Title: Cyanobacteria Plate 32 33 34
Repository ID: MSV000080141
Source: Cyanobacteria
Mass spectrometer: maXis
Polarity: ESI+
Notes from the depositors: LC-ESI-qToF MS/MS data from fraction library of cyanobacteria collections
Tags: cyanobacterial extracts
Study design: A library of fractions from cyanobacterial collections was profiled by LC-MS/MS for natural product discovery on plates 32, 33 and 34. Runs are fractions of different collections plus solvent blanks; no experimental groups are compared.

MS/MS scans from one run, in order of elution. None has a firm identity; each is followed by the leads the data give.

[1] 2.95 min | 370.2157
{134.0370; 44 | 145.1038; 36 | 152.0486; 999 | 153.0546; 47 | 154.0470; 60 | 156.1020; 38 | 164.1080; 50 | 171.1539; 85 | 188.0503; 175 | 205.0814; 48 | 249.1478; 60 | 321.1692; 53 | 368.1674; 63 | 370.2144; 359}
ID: Ion C21H28N3O3+, likely [M+H]+ of C21H27N3O3; structure open. A better scan would help confirm this.
Assigned peaks: 370.2144 C21H28N3O3+ precursor | 249.1478 C15H21O3+ | 164.1080 C10H14NO+ | 152.0486 C11H6N+

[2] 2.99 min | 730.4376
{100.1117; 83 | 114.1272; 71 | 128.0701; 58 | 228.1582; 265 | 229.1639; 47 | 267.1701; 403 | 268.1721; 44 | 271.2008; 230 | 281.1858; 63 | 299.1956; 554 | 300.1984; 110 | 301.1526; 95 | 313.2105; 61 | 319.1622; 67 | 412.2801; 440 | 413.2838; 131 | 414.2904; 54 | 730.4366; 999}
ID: Fragments with one fitting formula: 114.1272 C7H16N+, 100.1117 C6H14N+.

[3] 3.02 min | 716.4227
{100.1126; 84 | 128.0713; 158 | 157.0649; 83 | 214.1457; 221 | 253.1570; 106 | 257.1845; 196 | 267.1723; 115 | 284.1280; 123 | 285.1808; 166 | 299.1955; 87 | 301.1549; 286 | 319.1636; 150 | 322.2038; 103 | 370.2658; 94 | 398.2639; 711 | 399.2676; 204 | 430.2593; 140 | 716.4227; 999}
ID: Fragments with one fitting formula: 128.0713 C6H10NO2+, 100.1126 C6H14N+.

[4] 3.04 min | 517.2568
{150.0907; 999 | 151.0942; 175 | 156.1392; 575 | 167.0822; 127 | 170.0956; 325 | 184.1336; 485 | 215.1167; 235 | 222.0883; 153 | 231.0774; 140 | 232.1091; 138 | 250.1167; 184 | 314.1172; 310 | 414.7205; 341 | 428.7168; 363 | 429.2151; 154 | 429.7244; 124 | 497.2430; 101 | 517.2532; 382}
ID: Fragments with one fitting formula: 156.1392 C9H18NO+.

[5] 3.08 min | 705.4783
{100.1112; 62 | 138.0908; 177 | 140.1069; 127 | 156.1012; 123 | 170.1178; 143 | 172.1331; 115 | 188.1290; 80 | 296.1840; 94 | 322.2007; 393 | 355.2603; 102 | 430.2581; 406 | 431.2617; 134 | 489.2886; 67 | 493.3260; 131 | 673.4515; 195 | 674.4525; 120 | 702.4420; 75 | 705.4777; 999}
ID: Losses from the precursor: CH4O to 673.4515. Fragments with one fitting formula: 100.1112 C6H14N+.

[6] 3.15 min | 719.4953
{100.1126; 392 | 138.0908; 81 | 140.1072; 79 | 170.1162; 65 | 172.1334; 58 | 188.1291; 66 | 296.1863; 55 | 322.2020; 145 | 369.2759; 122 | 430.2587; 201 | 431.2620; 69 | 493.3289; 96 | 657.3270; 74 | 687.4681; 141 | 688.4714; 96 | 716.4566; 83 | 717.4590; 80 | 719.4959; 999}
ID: Tentative composition C39H67N4O8+.
Assigned peaks: 719.4959 C39H67N4O8+ precursor | 687.4681 C38H63N4O7+ (CH4O lost) | 493.3289 C27H45N2O6+ | 430.2587 C25H36NO5+ | 369.2759 C20H37N2O4+ | 322.2020 C18H28NO4+ | 296.1863 C16H26NO4+ | 188.1291 C9H18NO3+ | 172.1334 C9H18NO2+ | 140.1072 C8H14NO+ | 138.0908 C8H12NO+ | 100.1126 C6H14N+

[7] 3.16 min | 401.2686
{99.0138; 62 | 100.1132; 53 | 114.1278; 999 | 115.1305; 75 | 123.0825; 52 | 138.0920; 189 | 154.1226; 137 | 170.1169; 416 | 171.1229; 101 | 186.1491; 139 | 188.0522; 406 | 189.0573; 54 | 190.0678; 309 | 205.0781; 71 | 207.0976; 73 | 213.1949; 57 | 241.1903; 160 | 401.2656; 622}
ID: Fragments with one fitting formula: 138.0920 C8H12NO+, 114.1278 C7H16N+.

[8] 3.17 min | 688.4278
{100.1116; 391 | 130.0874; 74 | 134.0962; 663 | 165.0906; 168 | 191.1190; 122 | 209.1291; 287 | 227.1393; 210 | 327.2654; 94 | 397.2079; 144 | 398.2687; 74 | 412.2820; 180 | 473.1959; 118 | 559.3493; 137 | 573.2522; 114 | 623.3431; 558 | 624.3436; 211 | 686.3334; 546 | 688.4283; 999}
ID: Ion C36H58N5O8+, likely [M+H]+ of C36H57N5O8; structure open. A better scan would help confirm this.
Assigned peaks: 688.4283 C36H58N5O8+ precursor | 398.2687 C25H36NO3+ | 397.2079 C18H29N4O6+ | 327.2654 C18H35N2O3+ | 227.1393 C11H19N2O3+ | 209.1291 C11H17N2O2+ | 191.1190 C11H15N2O+ | 165.0906 C10H13O2+ | 134.0962 C9H12N+ | 100.1116 C6H14N+

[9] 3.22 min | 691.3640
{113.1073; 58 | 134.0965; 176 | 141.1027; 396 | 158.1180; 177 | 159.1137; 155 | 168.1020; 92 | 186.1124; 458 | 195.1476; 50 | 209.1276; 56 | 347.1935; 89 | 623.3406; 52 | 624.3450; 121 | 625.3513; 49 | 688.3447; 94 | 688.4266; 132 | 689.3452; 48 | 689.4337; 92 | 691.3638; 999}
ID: Fragments with one fitting formula: 158.1180 C8H16NO2+, 141.1027 C7H13N2O+, 134.0965 C9H12N+, 113.1073 C6H13N2+.

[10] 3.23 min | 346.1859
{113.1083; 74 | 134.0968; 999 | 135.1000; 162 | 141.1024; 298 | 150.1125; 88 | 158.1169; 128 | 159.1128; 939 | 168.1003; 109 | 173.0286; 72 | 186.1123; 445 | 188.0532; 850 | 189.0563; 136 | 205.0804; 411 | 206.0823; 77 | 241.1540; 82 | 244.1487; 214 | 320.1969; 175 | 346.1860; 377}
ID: Fragments with one fitting formula: 150.1125 C6H16NO3+, 134.0968 C9H12N+, 113.1083 C6H13N2+.

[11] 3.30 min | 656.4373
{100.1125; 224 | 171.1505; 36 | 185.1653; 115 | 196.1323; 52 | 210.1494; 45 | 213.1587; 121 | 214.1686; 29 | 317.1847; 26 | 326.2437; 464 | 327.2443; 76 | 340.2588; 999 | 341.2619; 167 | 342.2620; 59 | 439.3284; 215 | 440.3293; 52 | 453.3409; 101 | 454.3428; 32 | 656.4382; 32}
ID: Tentative composition C36H58N5O6+.
Assigned peaks: 656.4382 C36H58N5O6+ precursor | 453.3409 C24H45N4O4+ | 439.3284 C23H43N4O4+ | 340.2588 C18H34N3O3+ | 326.2437 C17H32N3O3+ | 213.1587 C11H21N2O2+ | 210.1494 C12H20NO2+ | 196.1323 C11H18NO2+ | 185.1653 C10H21N2O+ | 100.1125 C6H14N+

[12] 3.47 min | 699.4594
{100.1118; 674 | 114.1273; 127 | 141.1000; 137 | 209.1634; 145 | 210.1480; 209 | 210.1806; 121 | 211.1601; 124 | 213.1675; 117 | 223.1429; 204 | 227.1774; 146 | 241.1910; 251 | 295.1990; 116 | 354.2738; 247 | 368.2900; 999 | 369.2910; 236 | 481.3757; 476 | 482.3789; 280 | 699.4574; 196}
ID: Fragments with one fitting formula: 114.1273 C7H16N+, 100.1118 C6H14N+.

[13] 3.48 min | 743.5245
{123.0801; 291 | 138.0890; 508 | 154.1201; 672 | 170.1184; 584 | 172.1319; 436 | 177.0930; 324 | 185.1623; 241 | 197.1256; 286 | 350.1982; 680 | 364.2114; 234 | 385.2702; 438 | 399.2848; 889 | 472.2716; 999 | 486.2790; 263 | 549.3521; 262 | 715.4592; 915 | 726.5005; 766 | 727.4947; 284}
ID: Fragments with one fitting formula: 170.1184 C9H16NO2+.

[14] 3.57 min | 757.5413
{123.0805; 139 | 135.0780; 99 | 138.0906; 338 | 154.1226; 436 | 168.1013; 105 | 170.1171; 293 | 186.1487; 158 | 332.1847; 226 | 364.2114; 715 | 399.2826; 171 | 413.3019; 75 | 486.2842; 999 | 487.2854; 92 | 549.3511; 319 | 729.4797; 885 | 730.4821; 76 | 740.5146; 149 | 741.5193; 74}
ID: Losses from the precursor: NH3 to 740.5146.

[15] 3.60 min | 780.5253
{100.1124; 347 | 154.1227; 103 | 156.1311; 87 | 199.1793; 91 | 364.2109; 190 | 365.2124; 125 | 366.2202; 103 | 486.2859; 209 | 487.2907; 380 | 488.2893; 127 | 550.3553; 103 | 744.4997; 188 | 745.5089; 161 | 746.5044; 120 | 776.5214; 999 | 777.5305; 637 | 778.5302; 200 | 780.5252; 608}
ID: Losses from the precursor: 2 H2O to 744.4997. Fragments with one fitting formula: 100.1124 C6H14N+.

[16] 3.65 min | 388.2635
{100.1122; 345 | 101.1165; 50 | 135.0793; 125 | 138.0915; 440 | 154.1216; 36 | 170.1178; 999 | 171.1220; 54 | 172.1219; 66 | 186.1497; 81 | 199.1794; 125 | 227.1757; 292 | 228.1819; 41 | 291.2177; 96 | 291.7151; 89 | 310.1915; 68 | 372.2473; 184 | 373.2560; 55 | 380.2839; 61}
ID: Tentative formulas, best first: C19H38N3O3S+, score 0.15. Fragments with one fitting formula: 100.1122 C6H14N+.

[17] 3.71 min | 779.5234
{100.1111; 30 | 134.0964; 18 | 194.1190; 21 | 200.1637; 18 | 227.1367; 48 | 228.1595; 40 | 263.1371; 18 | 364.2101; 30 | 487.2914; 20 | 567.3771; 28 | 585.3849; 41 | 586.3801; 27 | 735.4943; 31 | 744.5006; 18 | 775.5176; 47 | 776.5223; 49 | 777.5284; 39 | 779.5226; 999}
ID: Fragments with one fitting formula: 134.0964 C9H12N+, 100.1111 C6H14N+.

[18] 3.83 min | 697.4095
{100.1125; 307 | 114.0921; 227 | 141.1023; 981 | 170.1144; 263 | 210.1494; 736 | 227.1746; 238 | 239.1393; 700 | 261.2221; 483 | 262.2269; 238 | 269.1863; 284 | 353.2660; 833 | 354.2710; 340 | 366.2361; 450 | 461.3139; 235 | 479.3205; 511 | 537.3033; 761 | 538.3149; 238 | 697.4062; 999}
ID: Fragments with one fitting formula: 114.0921 C6H12NO+, 100.1125 C6H14N+.

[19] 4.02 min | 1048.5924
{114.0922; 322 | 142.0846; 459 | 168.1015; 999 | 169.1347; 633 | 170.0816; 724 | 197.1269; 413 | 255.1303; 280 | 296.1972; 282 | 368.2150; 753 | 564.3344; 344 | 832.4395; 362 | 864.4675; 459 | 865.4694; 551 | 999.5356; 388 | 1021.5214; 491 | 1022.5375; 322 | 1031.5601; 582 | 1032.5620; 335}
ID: Losses from the precursor: NH3 to 1031.5601. Fragments with one fitting formula: 170.0816 C8H12NO3+, 114.0922 C6H12NO+.

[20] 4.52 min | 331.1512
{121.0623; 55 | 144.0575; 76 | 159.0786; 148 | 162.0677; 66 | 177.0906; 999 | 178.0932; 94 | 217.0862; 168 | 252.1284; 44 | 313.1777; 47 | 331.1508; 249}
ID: Tentative composition C17H24NaO5+. This spectrum alone may not be enough to confirm it.
Assigned peaks: 331.1508 C17H24NaO5+ precursor | 217.0862 C13H13O3+ | 177.0906 C11H13O2+ | 159.0786 C9H12NaO+ | 121.0623 C6H10NaO+

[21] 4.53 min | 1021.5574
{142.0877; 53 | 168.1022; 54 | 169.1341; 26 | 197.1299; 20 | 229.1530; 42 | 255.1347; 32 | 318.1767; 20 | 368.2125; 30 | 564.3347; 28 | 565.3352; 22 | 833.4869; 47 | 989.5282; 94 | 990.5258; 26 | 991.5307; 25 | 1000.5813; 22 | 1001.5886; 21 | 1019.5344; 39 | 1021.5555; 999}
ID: Losses from the precursor: CH4O to 989.5282. Fragments with one fitting formula: 169.1341 C9H17N2O+.

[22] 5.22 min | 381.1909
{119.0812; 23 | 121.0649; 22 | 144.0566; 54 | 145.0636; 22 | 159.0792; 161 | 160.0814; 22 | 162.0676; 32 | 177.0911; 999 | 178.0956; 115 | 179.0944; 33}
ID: Ion C20H29O7+, likely [M+H]+ of C20H28O7; structure open. This ion alone may not settle the call.
Assigned peaks: 177.0911 C11H13O2+

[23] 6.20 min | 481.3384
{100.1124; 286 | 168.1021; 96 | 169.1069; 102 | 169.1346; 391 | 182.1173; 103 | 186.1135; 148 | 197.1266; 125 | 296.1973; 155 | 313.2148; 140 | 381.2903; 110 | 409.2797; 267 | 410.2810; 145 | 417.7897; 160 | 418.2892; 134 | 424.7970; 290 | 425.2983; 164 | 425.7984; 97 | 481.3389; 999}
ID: Fragments with one fitting formula: 169.1346 C9H17N2O+, 100.1124 C6H14N+.

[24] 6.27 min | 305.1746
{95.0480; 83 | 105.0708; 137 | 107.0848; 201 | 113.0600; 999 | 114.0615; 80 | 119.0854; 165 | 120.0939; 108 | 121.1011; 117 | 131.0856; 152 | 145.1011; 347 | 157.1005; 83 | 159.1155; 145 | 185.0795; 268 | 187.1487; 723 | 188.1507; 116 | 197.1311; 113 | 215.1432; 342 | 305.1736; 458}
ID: Tentative composition C18H25O4+.
Assigned peaks: 305.1736 C18H25O4+ precursor | 215.1432 C15H19O+ (C3H6O3 lost) | 197.1311 C15H17+ | 187.1487 C14H19+ | 185.0795 C9H13O4+ | 157.1005 C12H13+ | 145.1011 C11H13+ | 131.0856 C10H11+ | 121.1011 C9H13+ | 120.0939 C9H12+• | 119.0854 C9H11+ | 113.0600 C6H9O2+ | 107.0848 C8H11+ | 105.0708 C8H9+ | 95.0480 C6H7O+

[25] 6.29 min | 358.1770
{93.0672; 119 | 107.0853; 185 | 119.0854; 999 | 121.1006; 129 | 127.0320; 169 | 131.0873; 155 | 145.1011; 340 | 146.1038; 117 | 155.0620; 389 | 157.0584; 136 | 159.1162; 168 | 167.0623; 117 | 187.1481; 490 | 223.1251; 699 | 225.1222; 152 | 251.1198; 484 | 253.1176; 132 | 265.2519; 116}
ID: Fragments with one fitting formula: 159.1162 C12H15+, 145.1011 C11H13+, 121.1006 C9H13+, 119.0854 C9H11+, 107.0853 C8H11+.
